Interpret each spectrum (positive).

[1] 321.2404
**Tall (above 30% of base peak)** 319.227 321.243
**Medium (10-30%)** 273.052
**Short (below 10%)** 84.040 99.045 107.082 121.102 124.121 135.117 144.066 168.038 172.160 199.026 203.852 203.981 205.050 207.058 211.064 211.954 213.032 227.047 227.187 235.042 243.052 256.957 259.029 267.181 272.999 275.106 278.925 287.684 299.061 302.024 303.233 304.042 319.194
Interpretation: Small ions: 135.117 C10H15+, 121.102 C9H13+, 107.082 C3H11N2O2+. RT 445 s.

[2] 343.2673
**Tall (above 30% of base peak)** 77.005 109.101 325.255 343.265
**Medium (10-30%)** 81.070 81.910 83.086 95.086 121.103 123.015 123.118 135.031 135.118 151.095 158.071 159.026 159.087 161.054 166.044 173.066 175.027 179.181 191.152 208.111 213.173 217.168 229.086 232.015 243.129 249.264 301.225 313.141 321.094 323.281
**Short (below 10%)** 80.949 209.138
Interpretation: Small ions: 123.118 C9H15+, 109.101 C8H13+, 95.086 C7H11+, 83.086 C6H11+, 81.070 C6H9+. RT 444 s.

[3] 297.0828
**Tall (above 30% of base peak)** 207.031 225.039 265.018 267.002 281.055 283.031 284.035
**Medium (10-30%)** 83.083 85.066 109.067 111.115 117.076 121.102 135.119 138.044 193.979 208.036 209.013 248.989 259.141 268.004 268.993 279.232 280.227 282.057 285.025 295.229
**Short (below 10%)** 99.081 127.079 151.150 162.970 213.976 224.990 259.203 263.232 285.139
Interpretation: Tentative composition C12H13F3N2NaO2+. Some main peaks are unassigned, so the spectrum may be mixed. RT 446 s.

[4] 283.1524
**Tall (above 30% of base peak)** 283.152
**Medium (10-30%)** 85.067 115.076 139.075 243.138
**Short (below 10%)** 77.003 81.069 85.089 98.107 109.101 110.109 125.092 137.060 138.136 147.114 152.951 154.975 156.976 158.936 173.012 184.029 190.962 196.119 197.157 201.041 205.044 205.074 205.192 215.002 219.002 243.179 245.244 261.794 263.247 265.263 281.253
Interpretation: Small ions: 109.101 C8H13+, 81.069 C6H9+. RT 455 s.

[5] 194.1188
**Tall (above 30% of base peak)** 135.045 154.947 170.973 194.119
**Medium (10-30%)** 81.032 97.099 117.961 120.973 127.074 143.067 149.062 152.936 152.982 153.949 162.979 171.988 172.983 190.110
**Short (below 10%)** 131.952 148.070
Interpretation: Tentative composition C11H16NO2+. A better scan would help confirm this. Some main peaks are unassigned, so the spectrum may be mixed. RT 449 s.

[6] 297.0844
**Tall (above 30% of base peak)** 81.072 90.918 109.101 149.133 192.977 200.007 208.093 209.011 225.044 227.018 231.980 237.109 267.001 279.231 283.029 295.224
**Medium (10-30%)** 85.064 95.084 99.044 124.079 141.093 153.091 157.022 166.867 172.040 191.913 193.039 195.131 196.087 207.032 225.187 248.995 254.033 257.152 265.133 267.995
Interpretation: No confident match or formula. RT 443 s.

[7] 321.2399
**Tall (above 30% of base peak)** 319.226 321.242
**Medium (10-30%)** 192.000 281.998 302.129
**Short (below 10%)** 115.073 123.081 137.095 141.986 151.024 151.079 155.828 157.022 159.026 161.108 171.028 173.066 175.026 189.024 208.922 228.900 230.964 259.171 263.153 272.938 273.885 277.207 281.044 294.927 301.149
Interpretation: Not annotated. RT 442 s.

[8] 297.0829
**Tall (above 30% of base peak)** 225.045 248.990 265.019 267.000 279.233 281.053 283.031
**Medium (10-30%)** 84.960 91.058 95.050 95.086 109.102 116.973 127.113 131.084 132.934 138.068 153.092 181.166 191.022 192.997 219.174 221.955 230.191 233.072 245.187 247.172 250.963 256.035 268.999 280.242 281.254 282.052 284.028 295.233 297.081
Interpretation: Small ions: 95.086 C7H11+. RT 444 s.

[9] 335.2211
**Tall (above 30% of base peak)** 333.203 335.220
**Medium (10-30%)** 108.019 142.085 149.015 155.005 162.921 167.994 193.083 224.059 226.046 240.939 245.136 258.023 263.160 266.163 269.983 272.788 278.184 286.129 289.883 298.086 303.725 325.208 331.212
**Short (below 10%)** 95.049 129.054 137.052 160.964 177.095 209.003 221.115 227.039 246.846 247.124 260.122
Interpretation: Tentative composition C18H32NaO4+. A better scan would help confirm this. RT 442 s.

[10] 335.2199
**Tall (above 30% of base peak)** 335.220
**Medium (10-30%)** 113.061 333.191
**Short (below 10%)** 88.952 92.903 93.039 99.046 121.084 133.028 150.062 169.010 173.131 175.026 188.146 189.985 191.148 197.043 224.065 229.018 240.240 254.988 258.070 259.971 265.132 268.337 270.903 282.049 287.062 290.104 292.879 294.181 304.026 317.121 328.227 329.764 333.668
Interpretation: Tentative composition C18H32NaO4+. A better scan would help confirm this. RT 441 s.

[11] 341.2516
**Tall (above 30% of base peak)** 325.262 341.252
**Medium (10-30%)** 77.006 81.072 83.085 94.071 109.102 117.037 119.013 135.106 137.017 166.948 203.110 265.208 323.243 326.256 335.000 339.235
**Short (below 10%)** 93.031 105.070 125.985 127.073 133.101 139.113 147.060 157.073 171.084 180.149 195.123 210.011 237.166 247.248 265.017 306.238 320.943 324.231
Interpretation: Small ions: 139.113 C9H15O+, 133.101 C10H13+, 105.070 C8H9+, 83.085 C6H11+. RT 449 s.

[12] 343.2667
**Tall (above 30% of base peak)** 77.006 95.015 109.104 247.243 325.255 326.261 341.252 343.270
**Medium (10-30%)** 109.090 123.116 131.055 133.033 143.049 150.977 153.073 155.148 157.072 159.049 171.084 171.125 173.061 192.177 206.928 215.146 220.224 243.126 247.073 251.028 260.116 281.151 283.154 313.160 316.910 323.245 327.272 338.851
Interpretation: Losses from the precursor: H2O to 325.255. Small ions: 123.116 C9H15+. RT 446 s.

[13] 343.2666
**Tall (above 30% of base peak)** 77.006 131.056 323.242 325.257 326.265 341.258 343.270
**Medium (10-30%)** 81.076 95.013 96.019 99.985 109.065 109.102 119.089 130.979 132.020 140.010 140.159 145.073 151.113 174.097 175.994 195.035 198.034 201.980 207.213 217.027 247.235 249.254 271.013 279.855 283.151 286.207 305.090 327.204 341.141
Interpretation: Losses from the precursor: H2O to 325.257. Small ions: 109.102 C8H13+, 109.065 C7H9O+, 96.019 C3H2N3O+, 95.013 C5H3O2+. RT 447 s.

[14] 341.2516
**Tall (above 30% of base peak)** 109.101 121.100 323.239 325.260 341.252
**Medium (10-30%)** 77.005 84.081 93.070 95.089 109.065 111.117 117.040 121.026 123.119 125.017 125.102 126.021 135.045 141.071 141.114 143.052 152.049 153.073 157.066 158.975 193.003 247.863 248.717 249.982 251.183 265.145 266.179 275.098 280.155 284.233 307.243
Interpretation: Small ions: 111.117 C8H15+, 109.101 C8H13+, 109.065 C7H9O+, 93.070 C7H9+, 84.081 C5H10N+. Often a marker: 84.081 (lysine or pipecolate immonium); isomers are possible. RT 451 s.

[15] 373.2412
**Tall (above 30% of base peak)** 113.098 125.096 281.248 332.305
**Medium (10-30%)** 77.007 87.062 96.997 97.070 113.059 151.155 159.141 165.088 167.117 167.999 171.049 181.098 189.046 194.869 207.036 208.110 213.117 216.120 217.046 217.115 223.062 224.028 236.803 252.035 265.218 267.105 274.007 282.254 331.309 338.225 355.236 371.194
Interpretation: Small ions: 125.096 C8H13O+. RT 446 s.

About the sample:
Mass spectrometer: maXis 4G
Study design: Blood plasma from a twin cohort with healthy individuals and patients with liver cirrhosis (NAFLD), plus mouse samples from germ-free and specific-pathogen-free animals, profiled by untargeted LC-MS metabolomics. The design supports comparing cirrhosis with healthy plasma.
Sample: run type: blank
Project: Nobel twin study blood plasma
